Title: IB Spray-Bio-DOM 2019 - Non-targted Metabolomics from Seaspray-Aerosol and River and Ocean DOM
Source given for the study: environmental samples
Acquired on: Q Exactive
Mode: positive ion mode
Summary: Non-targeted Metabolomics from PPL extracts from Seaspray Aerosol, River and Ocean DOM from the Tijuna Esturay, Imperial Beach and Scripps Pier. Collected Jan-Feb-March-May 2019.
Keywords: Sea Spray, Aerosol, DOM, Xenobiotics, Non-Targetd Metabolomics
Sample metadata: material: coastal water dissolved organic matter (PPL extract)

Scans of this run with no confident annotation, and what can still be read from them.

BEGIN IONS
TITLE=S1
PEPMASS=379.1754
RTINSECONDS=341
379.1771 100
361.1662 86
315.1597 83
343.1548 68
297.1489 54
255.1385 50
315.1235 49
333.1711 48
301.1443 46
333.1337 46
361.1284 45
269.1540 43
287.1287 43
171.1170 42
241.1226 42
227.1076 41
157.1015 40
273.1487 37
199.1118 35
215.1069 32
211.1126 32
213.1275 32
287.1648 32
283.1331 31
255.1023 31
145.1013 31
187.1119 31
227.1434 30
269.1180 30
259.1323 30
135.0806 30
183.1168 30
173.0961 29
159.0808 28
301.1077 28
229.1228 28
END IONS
Likely formula C20H26O7 ([M+H]+, ion C20H27O7+). (p = 0.93).
Peak assignments: 135.0806 C9H11O+; 145.1013 C11H13+; 157.1015 C12H13+; 159.0808 C11H11O+; 171.1170 C13H15+; 173.0961 C12H13O+; 183.1168 C14H15+; 187.1119 C13H15O+; 199.1118 C14H15O+; 211.1126 C15H15O+; 213.1275 C15H17O+; 215.1069 C14H15O2+; 227.1076 C15H15O2+; 227.1434 C16H19O+; 229.1228 C15H17O2+; 241.1226 C16H17O2+; 255.1385 C17H19O2+; 259.1323 C16H19O3+; 269.1180 C17H17O3+; 269.1540 C18H21O2+; 273.1487 C17H21O3+; 283.1331 C18H19O3+; 287.1287 C17H19O4+; 287.1648 C18H23O3+; 297.1489 C19H21O3+; 301.1077 C17H17O5+; 301.1443 C18H21O4+; 315.1235 C18H19O5+; 315.1597 C19H23O4+; 333.1337 C18H21O6+; 343.1548 C20H23O5+; 379.1771 C20H27O7+ (precursor)

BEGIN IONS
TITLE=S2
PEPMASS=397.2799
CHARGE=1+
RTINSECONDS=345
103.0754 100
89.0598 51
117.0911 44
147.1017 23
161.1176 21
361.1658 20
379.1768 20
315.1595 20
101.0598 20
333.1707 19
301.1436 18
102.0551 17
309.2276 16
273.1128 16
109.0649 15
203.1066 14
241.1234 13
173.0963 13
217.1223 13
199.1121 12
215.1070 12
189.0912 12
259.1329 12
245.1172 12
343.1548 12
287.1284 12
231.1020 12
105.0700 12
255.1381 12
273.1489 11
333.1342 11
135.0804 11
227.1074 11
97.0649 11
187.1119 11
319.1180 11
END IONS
Best ion formula, uncertain: C19H41O8+. (p = 0.81).
Peak assignments: 89.0598 C4H9O2+; 97.0649 C6H9O+; 101.0598 C5H9O2+; 103.0754 C5H11O2+; 105.0700 C8H9+; 109.0649 C7H9O+; 117.0911 C6H13O2+; 135.0804 C9H11O+; 147.1017 C7H15O3+; 161.1176 C8H17O3+; 173.0963 C12H13O+; 187.1119 C13H15O+; 189.0912 C12H13O2+; 199.1121 C14H15O+; 203.1066 C13H15O2+; 217.1223 C14H17O2+; 309.2276 C15H33O6+

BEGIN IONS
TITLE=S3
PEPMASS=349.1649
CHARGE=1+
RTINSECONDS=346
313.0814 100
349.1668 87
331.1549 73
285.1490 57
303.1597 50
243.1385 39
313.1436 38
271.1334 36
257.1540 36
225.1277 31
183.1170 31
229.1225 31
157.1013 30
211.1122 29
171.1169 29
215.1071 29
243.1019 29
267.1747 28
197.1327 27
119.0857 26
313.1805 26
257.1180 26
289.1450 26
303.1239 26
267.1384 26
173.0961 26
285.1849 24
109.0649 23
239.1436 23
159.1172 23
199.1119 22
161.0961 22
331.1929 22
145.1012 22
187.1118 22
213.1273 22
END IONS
Likely formula C19H24O6 ([M+H]+, ion C19H25O6+). (p = 0.88).
Peak assignments: 109.0649 C7H9O+; 119.0857 C9H11+; 145.1012 C11H13+; 157.1013 C12H13+; 159.1172 C12H15+; 161.0961 C11H13O+; 171.1169 C13H15+; 173.0961 C12H13O+; 183.1170 C14H15+; 187.1118 C13H15O+; 197.1327 C15H17+; 199.1119 C14H15O+; 211.1122 C15H15O+; 213.1273 C15H17O+; 215.1071 C14H15O2+; 225.1277 C16H17O+; 229.1225 C15H17O2+; 239.1436 C17H19O+; 243.1019 C15H15O3+; 243.1385 C16H19O2+; 257.1180 C16H17O3+; 257.1540 C17H21O2+; 267.1384 C18H19O2+; 271.1334 C17H19O3+; 285.1490 C18H21O3+; 303.1239 C17H19O5+; 303.1597 C18H23O4+; 313.1436 C19H21O4+; 331.1549 C19H23O5+; 349.1668 C19H25O6+ (precursor)

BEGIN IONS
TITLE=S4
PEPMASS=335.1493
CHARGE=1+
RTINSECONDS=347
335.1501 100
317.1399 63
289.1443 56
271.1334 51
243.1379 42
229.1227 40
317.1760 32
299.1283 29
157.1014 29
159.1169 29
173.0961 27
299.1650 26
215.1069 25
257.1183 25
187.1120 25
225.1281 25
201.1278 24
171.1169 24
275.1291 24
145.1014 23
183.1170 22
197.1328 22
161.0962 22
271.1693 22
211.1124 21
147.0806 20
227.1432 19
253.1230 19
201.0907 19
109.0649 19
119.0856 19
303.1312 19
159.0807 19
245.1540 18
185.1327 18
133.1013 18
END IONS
Likely formula C18H22O6 ([M+H]+, ion C18H23O6+). (p = 0.75).
Peak assignments: 109.0649 C7H9O+; 119.0856 C9H11+; 133.1013 C10H13+; 145.1014 C11H13+; 147.0806 C10H11O+; 157.1014 C12H13+; 159.0807 C11H11O+; 159.1169 C12H15+; 161.0962 C11H13O+; 171.1169 C13H15+; 173.0961 C12H13O+; 183.1170 C14H15+; 185.1327 C14H17+; 187.1120 C13H15O+; 197.1328 C15H17+; 201.0907 C13H13O2+; 201.1278 C14H17O+; 211.1124 C15H15O+; 215.1069 C14H15O2+; 225.1281 C16H17O+; 227.1432 C16H19O+; 229.1227 C15H17O2+; 243.1379 C16H19O2+; 245.1540 C16H21O2+; 253.1230 C17H17O2+; 257.1183 C16H17O3+; 271.1334 C17H19O3+; 289.1443 C17H21O4+; 299.1283 C18H19O4+; 335.1501 C18H23O6+ (precursor)

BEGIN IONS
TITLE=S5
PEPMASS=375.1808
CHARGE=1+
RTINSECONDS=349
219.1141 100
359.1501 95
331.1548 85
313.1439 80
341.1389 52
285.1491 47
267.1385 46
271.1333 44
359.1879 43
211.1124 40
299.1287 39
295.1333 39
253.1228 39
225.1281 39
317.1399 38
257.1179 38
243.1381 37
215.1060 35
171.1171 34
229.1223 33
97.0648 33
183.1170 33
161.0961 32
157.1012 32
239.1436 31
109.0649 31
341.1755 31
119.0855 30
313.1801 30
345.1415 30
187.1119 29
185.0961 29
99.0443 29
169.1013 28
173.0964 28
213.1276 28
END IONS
Composition C21H27O6+; not identified further. (p = 0.96).
Peak assignments: 97.0648 C6H9O+; 99.0443 C5H7O2+; 109.0649 C7H9O+; 119.0855 C9H11+; 157.1012 C12H13+; 161.0961 C11H13O+; 169.1013 C13H13+; 171.1171 C13H15+; 173.0964 C12H13O+; 183.1170 C14H15+; 185.0961 C13H13O+; 187.1119 C13H15O+; 211.1124 C15H15O+; 213.1276 C15H17O+; 215.1060 C14H15O2+; 225.1281 C16H17O+; 229.1223 C15H17O2+; 239.1436 C17H19O+; 243.1381 C16H19O2+; 253.1228 C17H17O2+; 257.1179 C16H17O3+; 267.1385 C18H19O2+; 271.1333 C17H19O3+; 285.1491 C18H21O3+; 295.1333 C19H19O3+; 299.1287 C18H19O4+; 313.1439 C19H21O4+; 313.1801 C20H25O3+; 331.1548 C19H23O5+; 341.1389 C20H21O5+; 359.1501 C20H23O6+

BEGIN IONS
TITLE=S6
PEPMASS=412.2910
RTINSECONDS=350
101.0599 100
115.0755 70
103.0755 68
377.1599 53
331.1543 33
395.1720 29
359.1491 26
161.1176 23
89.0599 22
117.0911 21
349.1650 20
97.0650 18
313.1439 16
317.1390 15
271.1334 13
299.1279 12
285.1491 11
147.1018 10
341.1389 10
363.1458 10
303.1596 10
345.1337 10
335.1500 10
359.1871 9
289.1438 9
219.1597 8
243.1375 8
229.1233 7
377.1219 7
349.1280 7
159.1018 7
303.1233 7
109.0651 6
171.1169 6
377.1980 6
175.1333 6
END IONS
Best ion formula, uncertain: C19H42NO8+. Another ion of the same compound would help confirm this. (p = 0.57).
Peak assignments: 89.0599 C4H9O2+; 97.0650 C6H9O+; 101.0599 C5H9O2+; 103.0755 C5H11O2+; 109.0651 C7H9O+; 115.0755 C6H11O2+; 117.0911 C6H13O2+; 147.1018 C7H15O3+; 159.1018 C8H15O3+; 161.1176 C8H17O3+; 171.1169 C13H15+; 175.1333 C9H19O3+; 219.1597 C11H23O4+

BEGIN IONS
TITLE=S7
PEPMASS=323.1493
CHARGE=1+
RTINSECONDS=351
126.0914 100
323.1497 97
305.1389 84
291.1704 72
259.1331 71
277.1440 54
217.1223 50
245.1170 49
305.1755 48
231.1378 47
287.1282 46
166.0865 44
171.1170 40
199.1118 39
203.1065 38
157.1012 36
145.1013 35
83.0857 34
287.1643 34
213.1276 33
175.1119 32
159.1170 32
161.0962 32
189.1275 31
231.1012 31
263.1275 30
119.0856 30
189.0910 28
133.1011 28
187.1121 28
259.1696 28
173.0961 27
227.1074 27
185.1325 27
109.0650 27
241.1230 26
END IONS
Likely formula C17H22O6 ([M+H]+, ion C17H23O6+). (p = 0.87).
Peak assignments: 83.0857 C6H11+; 109.0650 C7H9O+; 119.0856 C9H11+; 133.1011 C10H13+; 145.1013 C11H13+; 157.1012 C12H13+; 159.1170 C12H15+; 161.0962 C11H13O+; 171.1170 C13H15+; 173.0961 C12H13O+; 175.1119 C12H15O+; 185.1325 C14H17+; 187.1121 C13H15O+; 189.0910 C12H13O2+; 189.1275 C13H17O+; 199.1118 C14H15O+; 203.1065 C13H15O2+; 213.1276 C15H17O+; 217.1223 C14H17O2+; 227.1074 C15H15O2+; 231.1012 C14H15O3+; 231.1378 C15H19O2+; 241.1230 C16H17O2+; 245.1170 C15H17O3+; 259.1331 C16H19O3+; 263.1275 C15H19O4+; 277.1440 C16H21O4+; 287.1282 C17H19O4+; 305.1389 C17H21O5+; 323.1497 C17H23O6+ (precursor)

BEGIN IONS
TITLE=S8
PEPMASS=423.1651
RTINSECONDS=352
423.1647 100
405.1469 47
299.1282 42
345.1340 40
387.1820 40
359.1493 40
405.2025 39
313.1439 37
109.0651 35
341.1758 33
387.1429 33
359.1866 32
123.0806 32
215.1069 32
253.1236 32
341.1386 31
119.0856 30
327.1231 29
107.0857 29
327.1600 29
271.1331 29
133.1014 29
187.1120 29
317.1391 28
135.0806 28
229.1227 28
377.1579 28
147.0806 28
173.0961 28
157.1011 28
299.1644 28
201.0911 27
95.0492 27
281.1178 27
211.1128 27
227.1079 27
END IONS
Likely formula C21H26O9 ([M+H]+, ion C21H27O9+). (p = 0.82).
Peak assignments: 95.0492 C6H7O+; 107.0857 C8H11+; 109.0651 C7H9O+; 119.0856 C9H11+; 123.0806 C8H11O+; 133.1014 C10H13+; 135.0806 C9H11O+; 147.0806 C10H11O+; 157.1011 C12H13+; 173.0961 C12H13O+; 187.1120 C13H15O+; 201.0911 C13H13O2+; 211.1128 C15H15O+; 215.1069 C14H15O2+; 227.1079 C15H15O2+; 229.1227 C15H17O2+; 253.1236 C17H17O2+; 271.1331 C17H19O3+; 281.1178 C18H17O3+; 299.1282 C18H19O4+; 299.1644 C19H23O3+; 313.1439 C19H21O4+; 317.1391 C18H21O5+; 327.1231 C19H19O5+; 327.1600 C20H23O4+; 341.1386 C20H21O5+; 345.1340 C19H21O6+; 359.1493 C20H23O6+; 423.1647 C21H27O9+ (precursor)
